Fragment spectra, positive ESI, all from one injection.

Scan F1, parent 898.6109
85.101: 20 C6H13+, 87.044: 36 C4H7O2+, 89.060: 100 C4H9O2+, 91.054: 4 C7H7+, 93.070: 4, 107.085: 3, 119.085: 5 C9H11+, 121.065: 18 C8H9O+, 121.101: 3, 131.070: 8 C6H11O3+, 133.086: 43 C6H13O3+, 135.080: 5, 147.080: 15 C10H11O+, 149.096: 7 C10H13O+, 163.112: 6 C11H15O+, 165.091: 5 C10H13O2+, 175.096: 4, 177.113: 11 C8H17O4+, 247.206: 27 C17H27O+, 273.221: 5 C19H29O+, 291.231: 20 C19H31O2+, 898.604: 5 C45H88NO16+ precursor
Result: Tentatively CCCCCCCCCc1ccc(OCCOCCOCCOCCOCCOCCOCCOCCOCCOCCOCCOCCOCCOCCOCCO)cc1 or a related isomer (C45H84O16, [M+NH4]+). Estimated probability 0.52. Eluted at 6.3 min.
Candidates for C45H84O16 [M+NH4]+, with the chance of each: 39% CCCCCCCCCc1ccc(OCCOCCOCCOCCOCCOCCOCCOCCOCCOCCOCCOCCOCCOCCOCCO)cc1 | 4% CCC(C)CCC(CC)c1ccc(OCCOCCOCCOCCOCCOCCOCCOCCOCCOCCOCCOCCOCCOCCOCCO)cc1 | 57% not listed

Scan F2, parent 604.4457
85.101: 30 C6H13+, 87.044: 12 C4H7O2+, 89.060: 100, 93.070: 7 C7H9+, 95.086: 6 C7H11+, 107.085: 9 C8H11+, 109.101: 8 C8H13+, 119.085: 8 C9H11+, 121.065: 35 C8H9O+, 133.086: 63, 135.081: 15, 147.081: 15 C10H11O+, 149.096: 7 C10H13O+, 163.112: 8 C11H15O+, 165.091: 23 C10H13O2+, 177.112: 17, 209.117: 7 C12H17O3+, 261.222: 27 C18H29O+, 305.248: 33 C20H33O2+, 349.273: 8, 447.258: 13 C22H39O9+, 587.416: 16 C32H59O9+
Result: Ion C32H62NO9+, likely [M+NH4]+ of C32H58O9; structure open. Estimated probability 0.79. Eluted at 6.7 min.

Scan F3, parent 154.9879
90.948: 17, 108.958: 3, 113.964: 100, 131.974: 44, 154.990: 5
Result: Likely inorganic or metal-containing ion. Estimated probability 0.80. Eluted at 6.8 min.

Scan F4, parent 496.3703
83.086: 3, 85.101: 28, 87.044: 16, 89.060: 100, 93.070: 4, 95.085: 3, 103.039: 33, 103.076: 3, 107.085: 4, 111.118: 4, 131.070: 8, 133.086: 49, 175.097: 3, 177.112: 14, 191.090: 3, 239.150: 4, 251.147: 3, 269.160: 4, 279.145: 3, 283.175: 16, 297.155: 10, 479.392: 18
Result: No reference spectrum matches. Formula: undetermined. Low-mass fragments fit 133.086 C6H13O3+, 131.070 C6H11O3+, 103.039 C4H7O3+, 89.060 C4H9O2+, 87.044 C4H7O2+, 85.101 C6H13+. Eluted at 6.9 min.

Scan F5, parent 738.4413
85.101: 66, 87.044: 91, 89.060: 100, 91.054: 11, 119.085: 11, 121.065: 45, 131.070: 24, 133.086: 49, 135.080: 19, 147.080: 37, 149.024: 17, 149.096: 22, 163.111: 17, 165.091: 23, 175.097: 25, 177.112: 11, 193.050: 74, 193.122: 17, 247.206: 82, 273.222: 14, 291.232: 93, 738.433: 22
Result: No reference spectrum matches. Ranked ion formulas (unconfirmed): C39H64NO12+, score 0.46. Low-mass fragments fit 149.096 C10H13O+, 133.086 C6H13O3+, 131.070 C6H11O3+, 121.065 C8H9O+, 119.085 C9H11+, 91.054 C7H7+, 89.060 C4H9O2+, 87.044 C4H7O2+, 85.101 C6H13+. Eluted at 6.9 min.

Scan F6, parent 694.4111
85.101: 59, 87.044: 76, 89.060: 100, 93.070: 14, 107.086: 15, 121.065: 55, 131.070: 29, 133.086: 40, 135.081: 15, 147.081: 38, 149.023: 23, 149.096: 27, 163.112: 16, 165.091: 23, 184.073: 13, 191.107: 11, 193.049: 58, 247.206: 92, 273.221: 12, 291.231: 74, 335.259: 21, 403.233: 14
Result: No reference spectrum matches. Formula: undetermined. Low-mass fragments fit 163.112 C11H15O+, 149.096 C10H13O+, 131.070 C6H11O3+, 121.065 C8H9O+, 107.086 C8H11+, 93.070 C7H9+, 89.060 C4H9O2+, 87.044 C4H7O2+, 85.101 C6H13+. Eluted at 6.9 min.

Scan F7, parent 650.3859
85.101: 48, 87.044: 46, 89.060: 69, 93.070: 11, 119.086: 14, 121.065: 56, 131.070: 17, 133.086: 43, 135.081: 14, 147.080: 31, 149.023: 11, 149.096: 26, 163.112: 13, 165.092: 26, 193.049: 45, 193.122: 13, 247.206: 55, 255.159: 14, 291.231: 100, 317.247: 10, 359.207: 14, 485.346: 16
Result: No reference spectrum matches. Formula: undetermined. Low-mass fragments fit 165.092 C10H13O2+, 163.112 C11H15O+, 131.070 C6H11O3+, 121.065 C8H9O+, 119.086 C9H11+, 93.070 C7H9+, 89.060 C4H9O2+, 87.044 C4H7O2+, 85.101 C6H13+. Eluted at 7.0 min.

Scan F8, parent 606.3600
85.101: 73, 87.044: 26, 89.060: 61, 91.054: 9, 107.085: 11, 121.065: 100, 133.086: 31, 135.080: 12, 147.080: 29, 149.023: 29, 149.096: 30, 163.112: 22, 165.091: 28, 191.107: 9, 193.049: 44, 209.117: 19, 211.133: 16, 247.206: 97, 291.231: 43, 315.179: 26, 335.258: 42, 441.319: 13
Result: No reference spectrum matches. Ranked ion formulas (unconfirmed): C31H53NNaO9+, score 0.12. Low-mass fragments fit 163.112 C11H15O+, 149.096 C10H13O+, 133.086 C6H13O3+, 121.065 C8H9O+, 107.085 C8H11+, 91.054 C7H7+, 89.060 C4H9O2+, 87.044 C4H7O2+, 85.101 C6H13+. Eluted at 7.0 min.

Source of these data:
Organism listed for the study: Homo sapiens
Acquired on: Q Exactive
Study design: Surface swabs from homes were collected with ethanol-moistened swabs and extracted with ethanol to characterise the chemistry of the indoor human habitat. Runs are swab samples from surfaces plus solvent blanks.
Extract: ethanol
Material: surface swab
Setting: house
Title: Homechem LCMS data
Tags: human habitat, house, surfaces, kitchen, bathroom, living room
